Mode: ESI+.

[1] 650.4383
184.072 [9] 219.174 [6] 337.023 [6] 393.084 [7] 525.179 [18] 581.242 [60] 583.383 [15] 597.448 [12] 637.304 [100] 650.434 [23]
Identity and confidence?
Best ion formula, uncertain: C33H65NO9P+. A better scan would help confirm this. Some main peaks are unassigned, so the spectrum may be mixed. tR 2.6 min.

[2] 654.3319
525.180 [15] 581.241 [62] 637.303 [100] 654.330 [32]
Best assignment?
Tentatively CC(C)(C)c1ccc(OP2(=O)OCC3(CO2)COP(=O)(Oc2ccc(C(C)(C)C)cc2C(C)(C)C)OC3)c(C(C)(C)C)c1 (C33H50O8P2, [M+NH4]+). (p = 0.63). tR 2.6 min.
Annotated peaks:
- 525.180: C25H35O8P2+
- 581.241: C29H43O8P2+ (loss of C4H11N)
- 637.303: C33H51O8P2+ (loss of NH3)
- 654.330: C33H54NO8P2+ precursor
Structure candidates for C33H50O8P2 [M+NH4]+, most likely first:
- CC(C)(C)c1ccc(OP2(=O)OCC3(CO2)COP(=O)(Oc2ccc(C(C)(C)C)cc2C(C)(C)C)OC3)c(C(C)(C)C)c1 0.63
- not listed 0.37

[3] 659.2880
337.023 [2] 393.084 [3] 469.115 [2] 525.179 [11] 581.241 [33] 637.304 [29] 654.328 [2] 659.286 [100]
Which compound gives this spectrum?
Best ion formula, uncertain: C33H50NaO8P2+. (p = 0.66). tR 2.6 min.
Structure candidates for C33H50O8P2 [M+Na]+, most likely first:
- CC(C)(C)c1ccc(OP2(=O)OCC3(CO2)COP(=O)(Oc2ccc(C(C)(C)C)cc2C(C)(C)C)OC3)c(C(C)(C)C)c1 0.48
- not listed 0.52

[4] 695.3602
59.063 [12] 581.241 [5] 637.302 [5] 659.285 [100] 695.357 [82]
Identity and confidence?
Best ion formula, uncertain: C35H57N2O8P2+. Another ion of the same compound would help confirm this. Some main peaks are unassigned, so the spectrum may be mixed. tR 2.6 min.

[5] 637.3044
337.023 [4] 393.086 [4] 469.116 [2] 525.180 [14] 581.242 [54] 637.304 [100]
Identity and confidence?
Best ion formula, uncertain: C33H51O8P2+. Another ion of the same compound would help confirm this. (p = 0.76). tR 2.7 min.
Annotated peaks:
- 393.086: C15H23O8P2+
- 469.116: C21H27O8P2+
- 525.180: C25H35O8P2+
- 581.242: C29H43O8P2+ (loss of C4H8)
- 637.304: C33H51O8P2+ precursor

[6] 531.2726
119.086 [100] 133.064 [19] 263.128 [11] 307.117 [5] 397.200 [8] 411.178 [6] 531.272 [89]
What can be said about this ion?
Best ion formula, uncertain: C33H39O6+. Another ion of the same compound would help confirm this. (p = 0.85). tR 3.0 min.
Annotated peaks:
- 119.086: C9H11+
- 133.064: C9H9O+
- 263.128: C15H19O4+
- 307.117: C16H19O6+
- 397.200: C24H29O5+
- 411.178: C24H27O6+
- 531.272: C33H39O6+ precursor

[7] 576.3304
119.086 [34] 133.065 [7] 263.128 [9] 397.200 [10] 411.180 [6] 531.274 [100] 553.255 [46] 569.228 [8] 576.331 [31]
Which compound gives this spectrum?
Mass differences fit C2H7N to 531.274. Small ions: 119.086 C9H11+. tR 3.0 min.

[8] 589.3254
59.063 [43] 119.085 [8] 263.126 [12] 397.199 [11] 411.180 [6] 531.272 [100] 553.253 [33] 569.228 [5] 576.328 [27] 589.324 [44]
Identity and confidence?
Best ion formula, uncertain: C35H45N2O6+. Another ion of the same compound would help confirm this. (p = 0.87). tR 3.0 min.
Annotated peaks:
- 119.085: C9H11+
- 263.126: C15H19O4+
- 397.199: C24H29O5+
- 411.180: C24H27O6+
- 531.272: C33H39O6+ (loss of C2H6N2)
- 589.324: C35H45N2O6+ precursor

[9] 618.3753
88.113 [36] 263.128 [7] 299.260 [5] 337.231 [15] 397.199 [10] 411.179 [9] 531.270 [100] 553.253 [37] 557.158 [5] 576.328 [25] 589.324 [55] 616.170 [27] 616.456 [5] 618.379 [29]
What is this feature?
Mass differences fit C3H6 to 576.328. Small ions: 88.113 C5H14N+. tR 3.0 min.

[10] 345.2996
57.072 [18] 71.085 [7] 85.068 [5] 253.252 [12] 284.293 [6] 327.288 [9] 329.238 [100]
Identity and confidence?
Ion formula C20H41O4+; adduct and structure open. Some main peaks are unassigned, so the spectrum may be mixed. tR 3.1 min.

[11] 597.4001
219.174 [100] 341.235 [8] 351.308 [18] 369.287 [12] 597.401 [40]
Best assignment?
Tentatively Cn1c(=O)n(Cc2cc(C(C)(C)C)c(O)c(C(C)(C)C)c2)c(=O)n(Cc2cc(C(C)(C)C)c(O)c(C(C)(C)C)c2)c1=O (C34H49N3O5, [M+NH4]+). Class: Benzene and substituted derivatives. (p = 0.63). tR 3.2 min.
Annotated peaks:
- 219.174: C15H23O+
- 597.401: C34H53N4O5+ precursor
Structure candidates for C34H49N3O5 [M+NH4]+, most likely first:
- Cn1c(=O)n(Cc2cc(C(C)(C)C)c(O)c(C(C)(C)C)c2)c(=O)n(Cc2cc(C(C)(C)C)c(O)c(C(C)(C)C)c2)c1=O 0.63
- not listed 0.37

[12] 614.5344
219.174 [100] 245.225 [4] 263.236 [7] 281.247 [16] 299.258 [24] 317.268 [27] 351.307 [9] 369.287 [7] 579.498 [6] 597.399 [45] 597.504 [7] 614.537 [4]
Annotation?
Best ion formula, uncertain: C36H72NO6+. A better scan would help confirm this. (p = 0.66). tR 3.2 min.
Annotated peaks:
- 219.174: C15H23O+
- 245.225: C18H29+
- 263.236: C18H31O+
- 281.247: C18H33O2+
- 299.258: C18H35O3+
- 317.268: C18H37O4+
- 579.498: C36H67O5+ (loss of H2O + NH3)
- 597.504: C36H69O6+ (loss of NH3)
- 614.537: C36H72NO6+ precursor

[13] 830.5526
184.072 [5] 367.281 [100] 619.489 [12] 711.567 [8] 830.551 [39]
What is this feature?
Best ion formula, uncertain: C44H81NO11P+. A better scan would help confirm this. (p = 0.69). tR 3.2 min.
Annotated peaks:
- 184.072: C5H15NO4P+
- 367.281: C22H39O4+
- 619.489: C38H67O6+
- 711.567: C42H80O6P+
- 830.551: C44H81NO11P+ precursor

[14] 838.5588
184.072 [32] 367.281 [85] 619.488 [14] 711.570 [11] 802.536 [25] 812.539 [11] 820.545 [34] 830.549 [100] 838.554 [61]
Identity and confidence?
Best ion formula, uncertain: C46H81NO10P+. A better scan would help confirm this. tR 3.2 min.

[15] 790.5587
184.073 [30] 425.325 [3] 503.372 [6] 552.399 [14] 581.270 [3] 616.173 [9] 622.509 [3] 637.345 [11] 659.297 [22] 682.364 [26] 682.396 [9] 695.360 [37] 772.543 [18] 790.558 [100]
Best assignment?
Best ion formula, uncertain: C42H81NO10P+. A better scan would help confirm this. tR 3.5 min.

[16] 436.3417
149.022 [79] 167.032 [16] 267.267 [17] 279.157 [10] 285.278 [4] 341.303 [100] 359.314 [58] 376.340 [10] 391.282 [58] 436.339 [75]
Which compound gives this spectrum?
Best ion formula, uncertain: C26H46NO4+. (p = 0.76). tR 3.7 min.
Annotated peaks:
- 149.022: C8H5O3+
- 267.267: C18H35O+
- 279.157: C16H23O4+
- 285.278: C18H37O2+
- 341.303: C21H41O3+ (loss of C5H5NO)
- 359.314: C21H43O4+ (loss of C5H3N)
- 391.282: C24H39O4+ (loss of C2H7N)
- 436.339: C26H46NO4+ precursor
Structure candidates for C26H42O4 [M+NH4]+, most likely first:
- Dinonyl phthalate, CCCCCCCCCOC(=O)c1ccccc1C(=O)OCCCCCCCCC 0.10
- Octyl decyl phthalate, CCCCCCCCCCOC(=O)c1ccccc1C(=O)OCCCCCCCC 0.06
- bis(2-ethylheptyl) benzene-1,2-dicarboxylate, CCCCCC(CC)COC(=O)c1ccccc1C(=O)OCC(CC)CCCCC 0.04
- 2-octadecoxycarbonylbenzoic acid, CCCCCCCCCCCCCCCCCCOC(=O)c1ccccc1C(=O)O 0.04
- not listed 0.76

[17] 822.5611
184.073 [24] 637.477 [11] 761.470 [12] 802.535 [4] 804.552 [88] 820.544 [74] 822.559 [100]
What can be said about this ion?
Likely the lipid PC 38:6;O (C46H80NO9P, [M+H]+). A better scan would help confirm this. (p = 0.81). tR 4.1 min.
Annotated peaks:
- 184.073: C5H15NO4P+
- 804.552: C46H79NO8P+ (loss of H2O)
- 822.559: C46H81NO9P+ precursor

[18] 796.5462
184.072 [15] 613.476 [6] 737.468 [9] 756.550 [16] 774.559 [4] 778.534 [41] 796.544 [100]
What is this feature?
Ion C44H79NO9P+, likely [M+H]+ of C44H78NO9P; structure open. A better scan would help confirm this. (p = 0.70). tR 4.2 min.
Annotated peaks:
- 184.072: C5H15NO4P+
- 778.534: C44H77NO8P+ (loss of H2O)
- 796.544: C44H79NO9P+ precursor

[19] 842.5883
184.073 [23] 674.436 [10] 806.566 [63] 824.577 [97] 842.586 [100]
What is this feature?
Best ion formula, uncertain: C46H85NO10P+. Another ion of the same compound would help confirm this. (p = 0.60). tR 4.2 min.
Annotated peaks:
- 184.073: C5H15NO4P+
- 674.436: C35H65NO9P+
- 806.566: C46H81NO8P+ (loss of 2 H2O)
- 824.577: C46H83NO9P+ (loss of H2O)
- 842.586: C46H85NO10P+ precursor

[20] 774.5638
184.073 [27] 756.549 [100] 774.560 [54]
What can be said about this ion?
Likely the lipid PC 34:2;O (C42H80NO9P, [M+H]+). (p = 0.75). tR 4.4 min.
Annotated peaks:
- 184.073: C5H15NO4P+
- 756.549: C42H79NO8P+ (loss of H2O)
- 774.560: C42H81NO9P+ precursor

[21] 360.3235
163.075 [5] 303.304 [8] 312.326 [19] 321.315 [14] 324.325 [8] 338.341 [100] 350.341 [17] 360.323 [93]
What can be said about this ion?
Best ion formula, uncertain: C22H43NNaO+. tR 4.5 min.

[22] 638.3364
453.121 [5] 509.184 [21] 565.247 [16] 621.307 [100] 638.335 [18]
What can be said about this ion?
Best ion formula, uncertain: C33H54NO7P2+. (p = 0.59). tR 4.6 min.
Annotated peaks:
- 453.121: C21H27O7P2+
- 509.184: C25H35O7P2+
- 565.247: C29H43O7P2+ (loss of C4H11N)
- 621.307: C33H51O7P2+ (loss of NH3)
- 638.335: C33H54NO7P2+ precursor
Structure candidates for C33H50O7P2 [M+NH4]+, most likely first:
- CC(C)(C)c1ccc(OP2OCC3(CO2)COP(=O)(Oc2ccc(C(C)(C)C)cc2C(C)(C)C)OC3)c(C(C)(C)C)c1 0.39
- not listed 0.61

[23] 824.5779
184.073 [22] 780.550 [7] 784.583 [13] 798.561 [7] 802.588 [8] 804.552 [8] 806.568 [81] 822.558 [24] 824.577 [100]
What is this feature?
Ion C46H83NO9P+, likely [M+H]+ of C46H82NO9P; structure open. Class: Glycerophospholipids. A better scan would help confirm this. (p = 0.84). tR 5.1 min.
Annotated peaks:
- 184.073: C5H15NO4P+
- 780.550: C44H79NO8P+ (loss of C2H4O)
- 798.561: C44H81NO9P+ (loss of C2H2)
- 806.568: C46H81NO8P+ (loss of H2O)
- 824.577: C46H83NO9P+ precursor

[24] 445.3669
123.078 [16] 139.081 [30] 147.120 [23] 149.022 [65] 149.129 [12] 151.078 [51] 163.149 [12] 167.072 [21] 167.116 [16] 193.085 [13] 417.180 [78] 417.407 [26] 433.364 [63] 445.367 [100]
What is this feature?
Ion formula C29H49O3+; adduct and structure open. A better scan would help confirm this. Some main peaks are unassigned, so the spectrum may be mixed. tR 5.2 min.

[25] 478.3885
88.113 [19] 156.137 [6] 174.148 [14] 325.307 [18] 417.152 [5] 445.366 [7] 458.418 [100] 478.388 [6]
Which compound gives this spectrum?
Ion formula C29H52NO4+; adduct and structure open. A better scan would help confirm this. Some main peaks are unassigned, so the spectrum may be mixed. tR 5.2 min.

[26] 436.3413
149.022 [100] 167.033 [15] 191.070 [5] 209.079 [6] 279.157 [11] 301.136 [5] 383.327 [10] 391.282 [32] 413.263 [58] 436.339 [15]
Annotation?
Ion C26H46NO4+, likely [M+NH4]+ of C26H42O4; structure open. Class: Benzene and substituted derivatives. A better scan would help confirm this. (p = 0.88). tR 5.2 min.
Annotated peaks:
- 149.022: C8H5O3+
- 167.033: C8H7O4+
- 191.070: C11H11O3+
- 209.079: C11H13O4+
- 279.157: C16H23O4+
- 391.282: C24H39O4+ (loss of C2H7N)
- 436.339: C26H46NO4+ precursor

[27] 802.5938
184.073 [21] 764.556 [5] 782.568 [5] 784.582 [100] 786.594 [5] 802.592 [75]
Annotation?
A weak lead: PC 36:2;O, C44H84NO9P, [M+H]+. (p = 0.59). tR 5.3 min.
Annotated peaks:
- 184.073: C5H15NO4P+
- 784.582: C44H83NO8P+ (loss of H2O)
- 802.592: C44H85NO9P+ precursor

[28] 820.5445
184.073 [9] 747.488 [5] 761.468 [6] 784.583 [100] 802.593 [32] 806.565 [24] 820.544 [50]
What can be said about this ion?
Best ion formula, uncertain: C46H79NO9P+. A better scan would help confirm this. Some main peaks are unassigned, so the spectrum may be mixed. tR 5.3 min.

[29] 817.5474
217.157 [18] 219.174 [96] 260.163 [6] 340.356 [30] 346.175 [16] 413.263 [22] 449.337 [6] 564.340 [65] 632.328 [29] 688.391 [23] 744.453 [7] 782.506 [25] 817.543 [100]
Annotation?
Ion C48H73N4O7+, likely [M+NH4]+ of C48H69N3O7; structure open. (p = 0.73). tR 5.4 min.
Annotated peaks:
- 217.157: C15H21O+
- 219.174: C15H23O+
- 260.163: C16H22NO2+
- 340.356: C22H46NO+
- 346.175: C18H24N3O4+
- 413.263: C21H37N2O6+
- 449.337: C26H45N2O4+
- 564.340: C33H46N3O5+
- 632.328: C36H46N3O7+
- 688.391: C40H54N3O7+
- 744.453: C44H62N3O7+ (loss of C4H11N)
- 782.506: C48H68N3O6+ (loss of H2O + NH3)
- 817.543: C48H73N4O7+ precursor
Structure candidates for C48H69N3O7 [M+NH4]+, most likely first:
- CC(C)(C)c1cc(Cn2c(=O)n(Cc3cc(C(C)(C)C)c(O)c(C(C)(C)C)c3)c(=O)n(C(O)c3cc(C(C)(C)C)c(O)c(C(C)(C)C)c3)c2=O)cc(C(C)(C)C)c1O (in silico) 0.12
- CC(C)(C)c1cc(Cn2c(=O)n(Cc3cc(C(C)(C)C)c(O)c(C(C)(C)C)c3)c(=O)n(Cc3cc(C(C)(C)C)c(O)c(C(C)(C)CO)c3)c2=O)cc(C(C)(C)C)c1O (in silico) 0.04
- not listed 0.84

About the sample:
Species: Homo sapiens
This injection: material: plasma
Dataset: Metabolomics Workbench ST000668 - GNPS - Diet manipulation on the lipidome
